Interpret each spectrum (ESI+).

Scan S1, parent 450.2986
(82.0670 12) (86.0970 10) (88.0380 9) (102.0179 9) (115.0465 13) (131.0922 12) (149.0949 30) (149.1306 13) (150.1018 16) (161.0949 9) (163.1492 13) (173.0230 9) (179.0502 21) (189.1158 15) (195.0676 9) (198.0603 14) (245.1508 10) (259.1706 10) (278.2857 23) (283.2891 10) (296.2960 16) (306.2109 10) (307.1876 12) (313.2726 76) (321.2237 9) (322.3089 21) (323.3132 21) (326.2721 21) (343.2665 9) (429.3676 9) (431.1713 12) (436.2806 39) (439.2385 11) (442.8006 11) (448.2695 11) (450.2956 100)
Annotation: Best ion formula, uncertain: C22H45NO6P+. This scan alone may not settle the call. Observed at 7.5 min.

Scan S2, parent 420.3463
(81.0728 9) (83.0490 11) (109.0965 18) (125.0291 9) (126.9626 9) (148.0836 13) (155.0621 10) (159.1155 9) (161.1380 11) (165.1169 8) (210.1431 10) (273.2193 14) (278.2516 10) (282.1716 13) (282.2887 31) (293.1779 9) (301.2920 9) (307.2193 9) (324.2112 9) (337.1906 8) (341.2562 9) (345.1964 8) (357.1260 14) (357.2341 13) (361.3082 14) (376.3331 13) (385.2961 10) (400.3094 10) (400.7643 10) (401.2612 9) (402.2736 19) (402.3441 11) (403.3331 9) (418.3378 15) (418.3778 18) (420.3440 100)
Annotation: Fragments with one fitting formula: 83.0490 C5H7O+. No confident formula. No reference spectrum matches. Observed at 8.4 min.

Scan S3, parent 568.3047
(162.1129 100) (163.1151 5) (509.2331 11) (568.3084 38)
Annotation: Fragments with one fitting formula: 162.1129 C7H16NO3+. Candidate ion formulas, none certain: C28H46N3O7S+ (score 0.09, explains 67%). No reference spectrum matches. Observed at 6.0 min.

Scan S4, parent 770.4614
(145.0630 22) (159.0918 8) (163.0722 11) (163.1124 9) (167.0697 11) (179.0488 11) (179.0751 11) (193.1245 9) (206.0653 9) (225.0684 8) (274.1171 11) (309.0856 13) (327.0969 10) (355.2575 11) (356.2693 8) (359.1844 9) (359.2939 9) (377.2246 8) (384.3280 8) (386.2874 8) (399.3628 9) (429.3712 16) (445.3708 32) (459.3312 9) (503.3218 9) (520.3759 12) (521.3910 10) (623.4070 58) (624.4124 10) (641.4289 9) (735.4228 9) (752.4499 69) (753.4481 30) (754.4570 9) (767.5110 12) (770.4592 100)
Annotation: Losses from the precursor: H2O to 752.4499, H2O + NH3 to 735.4228. Fragments with one fitting formula: 159.0918 C10H11N2+. No confident formula. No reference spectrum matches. Observed at 8.2 min.

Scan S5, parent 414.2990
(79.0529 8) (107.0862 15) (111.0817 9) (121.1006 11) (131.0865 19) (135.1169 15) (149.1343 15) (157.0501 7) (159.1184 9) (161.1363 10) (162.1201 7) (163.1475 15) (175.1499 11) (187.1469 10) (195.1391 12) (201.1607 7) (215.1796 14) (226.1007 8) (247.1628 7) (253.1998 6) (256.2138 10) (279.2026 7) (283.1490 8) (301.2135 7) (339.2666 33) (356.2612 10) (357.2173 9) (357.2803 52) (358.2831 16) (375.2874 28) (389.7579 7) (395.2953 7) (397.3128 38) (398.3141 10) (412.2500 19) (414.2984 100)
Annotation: Losses from the precursor: C2H5NO2 to 339.2666. Fragments with one fitting formula: 163.1475 C12H19+, 135.1169 C10H15+, 121.1006 C9H13+. No confident formula. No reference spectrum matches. Observed at 6.0 min.

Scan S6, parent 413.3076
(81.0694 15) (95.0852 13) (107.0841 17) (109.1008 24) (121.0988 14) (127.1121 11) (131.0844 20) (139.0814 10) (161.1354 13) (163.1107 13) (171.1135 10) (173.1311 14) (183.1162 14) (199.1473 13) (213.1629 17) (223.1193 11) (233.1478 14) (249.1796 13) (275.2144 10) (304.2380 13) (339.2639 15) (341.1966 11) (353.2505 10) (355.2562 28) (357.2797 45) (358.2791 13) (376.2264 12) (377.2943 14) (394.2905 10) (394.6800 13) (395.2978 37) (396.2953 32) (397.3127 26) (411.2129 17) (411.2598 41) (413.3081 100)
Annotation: Losses from the precursor: H2O to 395.2978. Fragments with one fitting formula: 127.1121 C8H15O+, 109.1008 C8H13+, 95.0852 C7H11+, 81.0694 C6H9+. No confident formula. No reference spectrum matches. Observed at 6.0 min.

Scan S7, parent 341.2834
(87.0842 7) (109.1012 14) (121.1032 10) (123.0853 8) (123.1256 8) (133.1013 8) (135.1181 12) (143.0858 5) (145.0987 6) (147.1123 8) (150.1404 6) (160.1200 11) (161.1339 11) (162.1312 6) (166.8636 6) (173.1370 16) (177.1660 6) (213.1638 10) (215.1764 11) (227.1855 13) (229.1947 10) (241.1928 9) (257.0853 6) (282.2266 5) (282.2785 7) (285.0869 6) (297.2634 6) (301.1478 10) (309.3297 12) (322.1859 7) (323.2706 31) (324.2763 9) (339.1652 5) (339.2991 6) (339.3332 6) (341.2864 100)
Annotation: Fragments with one fitting formula: 143.0858 C11H11+, 133.1013 C10H13+, 109.1012 C8H13+. No confident formula. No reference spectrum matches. Observed at 8.1 min.

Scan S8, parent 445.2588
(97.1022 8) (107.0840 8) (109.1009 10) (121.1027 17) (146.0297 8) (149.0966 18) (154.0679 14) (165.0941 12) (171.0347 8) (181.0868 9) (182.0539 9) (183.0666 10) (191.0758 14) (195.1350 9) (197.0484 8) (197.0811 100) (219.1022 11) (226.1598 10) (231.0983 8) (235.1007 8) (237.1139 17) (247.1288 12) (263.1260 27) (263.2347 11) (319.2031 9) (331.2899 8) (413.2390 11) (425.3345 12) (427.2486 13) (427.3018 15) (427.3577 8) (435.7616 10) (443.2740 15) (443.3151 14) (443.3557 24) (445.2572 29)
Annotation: Best ion formula, uncertain: C26H37O6+. Observed at 8.5 min.

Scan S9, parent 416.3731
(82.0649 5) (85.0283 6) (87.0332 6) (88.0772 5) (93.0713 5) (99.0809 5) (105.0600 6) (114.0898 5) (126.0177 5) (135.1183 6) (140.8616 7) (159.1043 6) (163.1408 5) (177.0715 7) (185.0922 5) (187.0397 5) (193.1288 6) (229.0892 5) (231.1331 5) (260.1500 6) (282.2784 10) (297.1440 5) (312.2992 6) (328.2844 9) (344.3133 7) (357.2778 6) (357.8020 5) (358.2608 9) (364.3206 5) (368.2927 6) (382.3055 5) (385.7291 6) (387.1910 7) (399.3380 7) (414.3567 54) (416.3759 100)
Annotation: Fragments with one fitting formula: 126.0177 C5H4NO3+, 99.0809 C6H11O+, 85.0283 C4H5O2+, 82.0649 C5H8N+. Candidate ion formulas, none certain: C24H50NO4+ (score 0.12, explains 33%). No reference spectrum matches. Observed at 8.3 min.

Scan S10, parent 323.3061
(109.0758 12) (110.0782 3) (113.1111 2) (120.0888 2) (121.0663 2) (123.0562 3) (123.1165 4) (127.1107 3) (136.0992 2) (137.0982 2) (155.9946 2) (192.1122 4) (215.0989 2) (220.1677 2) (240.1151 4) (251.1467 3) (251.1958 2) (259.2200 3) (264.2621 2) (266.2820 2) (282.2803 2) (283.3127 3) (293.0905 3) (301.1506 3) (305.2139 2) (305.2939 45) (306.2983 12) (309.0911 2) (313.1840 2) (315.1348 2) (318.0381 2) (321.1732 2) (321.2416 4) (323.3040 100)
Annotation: Ion C20H39N2O+, likely [M+H]+ of C20H38N2O; structure open. Estimated probability 0.74. Observed at 7.5 min.
Assigned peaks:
  109.0758 C6H9N2+
  123.1165 C9H15+
  127.1107 C8H15O+
  305.2939 C20H37N2+ loss of H2O
  323.3040 precursor

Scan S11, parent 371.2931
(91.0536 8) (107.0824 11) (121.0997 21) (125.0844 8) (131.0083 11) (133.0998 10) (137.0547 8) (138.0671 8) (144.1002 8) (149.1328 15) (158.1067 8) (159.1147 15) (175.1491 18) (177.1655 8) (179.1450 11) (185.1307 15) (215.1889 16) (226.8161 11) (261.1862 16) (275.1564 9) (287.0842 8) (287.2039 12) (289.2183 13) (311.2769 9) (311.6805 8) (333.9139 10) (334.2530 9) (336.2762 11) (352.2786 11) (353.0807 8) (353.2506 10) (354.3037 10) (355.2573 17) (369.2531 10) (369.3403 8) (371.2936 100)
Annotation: Best ion formula, uncertain: C25H39O2+. This scan alone may not settle the call. Observed at 7.3 min.

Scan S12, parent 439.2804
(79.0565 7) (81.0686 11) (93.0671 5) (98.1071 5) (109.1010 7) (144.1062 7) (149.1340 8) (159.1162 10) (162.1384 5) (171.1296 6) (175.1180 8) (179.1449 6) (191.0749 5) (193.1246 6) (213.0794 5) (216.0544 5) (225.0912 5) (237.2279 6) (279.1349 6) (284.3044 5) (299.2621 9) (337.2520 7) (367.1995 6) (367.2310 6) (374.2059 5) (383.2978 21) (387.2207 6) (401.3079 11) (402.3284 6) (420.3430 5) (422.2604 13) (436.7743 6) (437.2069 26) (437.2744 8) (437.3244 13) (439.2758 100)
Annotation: Fragments with one fitting formula: 159.1162 C12H15+, 109.1010 C8H13+. No confident formula. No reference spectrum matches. Observed at 7.2 min.

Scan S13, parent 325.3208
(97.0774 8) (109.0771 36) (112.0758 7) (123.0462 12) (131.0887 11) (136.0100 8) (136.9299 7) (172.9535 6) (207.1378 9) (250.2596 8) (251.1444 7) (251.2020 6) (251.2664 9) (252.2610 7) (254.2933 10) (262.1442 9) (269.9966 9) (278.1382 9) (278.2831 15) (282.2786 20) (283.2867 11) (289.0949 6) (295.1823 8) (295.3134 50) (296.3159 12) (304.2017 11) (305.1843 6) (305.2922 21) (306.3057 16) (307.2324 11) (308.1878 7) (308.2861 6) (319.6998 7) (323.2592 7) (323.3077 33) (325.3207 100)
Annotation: Best ion formula, uncertain: C20H41N2O+. This scan alone may not settle the call. Observed at 7.6 min.

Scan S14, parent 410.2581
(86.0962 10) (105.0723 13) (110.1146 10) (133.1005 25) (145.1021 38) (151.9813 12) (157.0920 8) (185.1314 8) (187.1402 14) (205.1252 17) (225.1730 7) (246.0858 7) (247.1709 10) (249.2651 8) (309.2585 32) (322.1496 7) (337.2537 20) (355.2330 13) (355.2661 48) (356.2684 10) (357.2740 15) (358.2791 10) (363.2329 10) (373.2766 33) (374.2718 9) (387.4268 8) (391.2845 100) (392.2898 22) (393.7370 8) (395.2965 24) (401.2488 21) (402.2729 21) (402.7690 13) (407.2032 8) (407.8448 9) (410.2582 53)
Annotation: Fragments with one fitting formula: 133.1005 C10H13+, 86.0962 C5H12N+. No confident formula. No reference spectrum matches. Observed at 6.3 min.

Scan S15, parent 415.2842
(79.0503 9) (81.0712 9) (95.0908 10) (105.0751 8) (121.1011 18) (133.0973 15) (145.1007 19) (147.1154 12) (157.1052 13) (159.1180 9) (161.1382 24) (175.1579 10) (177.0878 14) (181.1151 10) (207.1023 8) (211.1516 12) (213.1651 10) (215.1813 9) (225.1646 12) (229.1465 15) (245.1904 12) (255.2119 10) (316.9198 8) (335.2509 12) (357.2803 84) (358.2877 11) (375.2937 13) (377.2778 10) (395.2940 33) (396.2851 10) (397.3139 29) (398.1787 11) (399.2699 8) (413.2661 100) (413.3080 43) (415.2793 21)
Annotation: Composition C26H39O4+; not identified further. Observed at 6.0 min.

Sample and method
Species: Mus musculus
Instrument: maXis
Preparation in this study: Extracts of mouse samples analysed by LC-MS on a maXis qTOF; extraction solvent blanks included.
Sample metadata: genotype: Cd8a knockout; model: STAM
Data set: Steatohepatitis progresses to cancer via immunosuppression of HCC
